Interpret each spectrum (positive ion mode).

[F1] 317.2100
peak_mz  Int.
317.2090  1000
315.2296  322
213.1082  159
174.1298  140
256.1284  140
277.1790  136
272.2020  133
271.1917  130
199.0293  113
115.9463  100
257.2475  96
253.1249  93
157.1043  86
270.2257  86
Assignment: Tentative composition C18H30NaO3+. This ion alone may not settle the call. Eluted at 6.2 min.

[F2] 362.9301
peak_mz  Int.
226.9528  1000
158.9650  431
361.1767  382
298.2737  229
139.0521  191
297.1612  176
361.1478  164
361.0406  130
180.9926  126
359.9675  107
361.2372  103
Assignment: Reads as inorganic or metal-containing ion. This scan alone may not settle the call. Eluted at 10.1 min.

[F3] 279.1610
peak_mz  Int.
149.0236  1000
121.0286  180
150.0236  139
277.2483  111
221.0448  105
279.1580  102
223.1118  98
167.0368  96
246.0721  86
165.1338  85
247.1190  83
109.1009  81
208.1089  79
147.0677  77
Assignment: C16H23O4+; most likely C16H22O4 as [M+H]+. No structure assigned. Likely class: Benzene and substituted derivatives. Eluted at 6.4 min.
Fragment ions: 109.1009 C8H13+; 121.0286 C7H5O2+; 149.0236 C8H5O3+; 279.1580 C16H23O4+ precursor
Ranked candidates for C16H22O4 [M+H]+: di-sec-butyl phthalate, CCC(C)OC(=O)c1ccccc1C(=O)OC(C)CC 6%; Diisobutyl phthalate, CC(C)COC(=O)c1ccccc1C(=O)OCC(C)C 5%; Octyl hydrogen phthalate, CCCCCCCCOC(=O)c1ccccc1C(=O)O 4%; other 85%

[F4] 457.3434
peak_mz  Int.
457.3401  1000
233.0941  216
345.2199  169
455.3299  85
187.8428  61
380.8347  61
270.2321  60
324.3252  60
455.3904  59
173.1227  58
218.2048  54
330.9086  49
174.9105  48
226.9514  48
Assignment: Tentative composition C24H51NaO4P+. Eluted at 9.3 min.

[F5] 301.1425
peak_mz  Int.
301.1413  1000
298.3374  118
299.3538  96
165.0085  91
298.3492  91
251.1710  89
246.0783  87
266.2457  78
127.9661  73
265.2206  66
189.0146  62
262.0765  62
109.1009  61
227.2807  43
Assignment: The ion is C16H22NaO4+. This ion alone may not settle the call. Eluted at 6.5 min.

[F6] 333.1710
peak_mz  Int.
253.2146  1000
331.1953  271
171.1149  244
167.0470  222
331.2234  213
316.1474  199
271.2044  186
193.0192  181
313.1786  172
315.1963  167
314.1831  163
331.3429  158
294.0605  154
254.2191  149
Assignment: Likely C12-ae1s (tentative), CCCCCCCCCCCCOCCOS(=O)(=O)O or a close isomer (C14H30O5S, [M+Na]+). Eluted at 6.0 min.

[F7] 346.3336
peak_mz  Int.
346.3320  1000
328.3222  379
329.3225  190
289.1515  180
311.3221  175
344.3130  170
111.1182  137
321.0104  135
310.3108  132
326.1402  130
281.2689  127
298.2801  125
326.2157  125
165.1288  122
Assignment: Tentative composition C20H44NO3+. This scan alone may not settle the call. Eluted at 5.9 min.

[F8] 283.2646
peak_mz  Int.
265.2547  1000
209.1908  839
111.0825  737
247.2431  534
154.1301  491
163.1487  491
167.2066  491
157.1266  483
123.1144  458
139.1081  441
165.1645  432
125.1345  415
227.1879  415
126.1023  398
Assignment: Tentative composition C18H35O2+. Some main peaks are unassigned, so the spectrum may be mixed. Eluted at 8.0 min.

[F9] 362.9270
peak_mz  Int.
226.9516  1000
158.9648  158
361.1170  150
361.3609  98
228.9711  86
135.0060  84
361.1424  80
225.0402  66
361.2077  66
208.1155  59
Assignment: Reads as inorganic or metal-containing ion. This scan alone may not settle the call. Eluted at 10.1 min.

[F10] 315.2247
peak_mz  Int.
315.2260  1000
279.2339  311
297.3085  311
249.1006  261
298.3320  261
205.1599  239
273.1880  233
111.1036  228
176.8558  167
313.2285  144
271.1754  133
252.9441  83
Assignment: Tentative composition C14H32N2NaO4+. This ion alone may not settle the call. Some main peaks are unassigned, so the spectrum may be mixed. Eluted at 6.2 min.

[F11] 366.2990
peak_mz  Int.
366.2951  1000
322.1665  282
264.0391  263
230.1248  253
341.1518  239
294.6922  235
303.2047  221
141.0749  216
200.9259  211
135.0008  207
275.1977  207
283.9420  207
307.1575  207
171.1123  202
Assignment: Tentative composition C20H41NNaO3+. This ion alone may not settle the call. Some main peaks are unassigned, so the spectrum may be mixed. Eluted at 5.5 min.

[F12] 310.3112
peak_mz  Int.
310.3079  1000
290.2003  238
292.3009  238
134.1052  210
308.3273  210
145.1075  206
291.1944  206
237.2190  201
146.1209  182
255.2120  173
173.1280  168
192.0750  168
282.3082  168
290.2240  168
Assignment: Tentative composition C20H40NO+. This ion alone may not settle the call. Some main peaks are unassigned, so the spectrum may be mixed. Eluted at 6.1 min.

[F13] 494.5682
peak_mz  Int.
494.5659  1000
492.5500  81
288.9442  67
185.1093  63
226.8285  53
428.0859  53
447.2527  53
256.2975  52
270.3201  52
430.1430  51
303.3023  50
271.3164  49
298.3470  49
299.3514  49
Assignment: Tentative composition C34H72N+. This scan alone may not settle the call. Eluted at 10.0 min.

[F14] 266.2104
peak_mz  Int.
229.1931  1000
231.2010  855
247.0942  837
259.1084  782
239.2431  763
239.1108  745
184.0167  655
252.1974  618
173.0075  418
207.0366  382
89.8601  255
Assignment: Tentative composition C14H29NNaO2+. This ion alone may not settle the call. Some main peaks are unassigned, so the spectrum may be mixed. Eluted at 5.4 min.

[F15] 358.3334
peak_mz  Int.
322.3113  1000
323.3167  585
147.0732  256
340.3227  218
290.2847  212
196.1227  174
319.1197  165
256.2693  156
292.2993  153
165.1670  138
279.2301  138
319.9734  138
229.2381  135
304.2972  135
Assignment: Tentative composition C21H44NO3+. Eluted at 5.7 min.
Fragment ions: 290.2847 C20H36N+ (CH8O3 lost); 292.2993 C20H38N+ (CH6O3 lost); 304.2972 C21H38N+ (3 H2O lost); 322.3113 C21H40NO+ (2 H2O lost); 340.3227 C21H42NO2+ (H2O lost)

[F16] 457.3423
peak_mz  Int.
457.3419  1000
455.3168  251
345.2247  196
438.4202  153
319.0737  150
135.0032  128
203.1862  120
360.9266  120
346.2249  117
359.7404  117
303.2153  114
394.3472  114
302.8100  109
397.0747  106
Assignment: Tentative composition C24H51NaO4P+. This scan alone may not settle the call. Some main peaks are unassigned, so the spectrum may be mixed. Eluted at 9.4 min.

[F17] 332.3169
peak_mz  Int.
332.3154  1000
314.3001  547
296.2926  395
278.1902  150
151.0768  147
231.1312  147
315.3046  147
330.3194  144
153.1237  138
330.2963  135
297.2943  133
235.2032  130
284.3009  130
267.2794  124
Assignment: Tentative composition C19H42NO3+. This ion alone may not settle the call. Some main peaks are unassigned, so the spectrum may be mixed. Eluted at 5.6 min.

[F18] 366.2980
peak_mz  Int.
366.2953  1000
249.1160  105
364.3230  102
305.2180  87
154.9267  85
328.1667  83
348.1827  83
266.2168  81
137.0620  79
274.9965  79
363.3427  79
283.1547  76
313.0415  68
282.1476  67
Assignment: Tentative composition C20H41NNaO3+. This ion alone may not settle the call. Eluted at 5.4 min.

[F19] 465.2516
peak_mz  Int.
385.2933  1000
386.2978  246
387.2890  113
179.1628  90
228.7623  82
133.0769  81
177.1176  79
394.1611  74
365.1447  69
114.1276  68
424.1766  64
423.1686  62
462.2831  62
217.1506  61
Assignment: Tentative composition C20H42NaO8S+. This ion alone may not settle the call. Eluted at 6.4 min.
Fragment ions: 385.2933 C20H42NaO5+ (SO3 lost)

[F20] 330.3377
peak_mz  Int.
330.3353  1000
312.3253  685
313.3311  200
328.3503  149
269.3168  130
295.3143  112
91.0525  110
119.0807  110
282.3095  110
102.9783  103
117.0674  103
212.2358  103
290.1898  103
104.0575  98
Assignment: Tentative composition C20H44NO2+. Eluted at 6.2 min.

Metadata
Species: Homo sapiens
Instrument: maXis
Extract: ethanol-water (1:1)
Method: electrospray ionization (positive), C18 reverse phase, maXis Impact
Clinical group: healthy
Material: skin swab
Study: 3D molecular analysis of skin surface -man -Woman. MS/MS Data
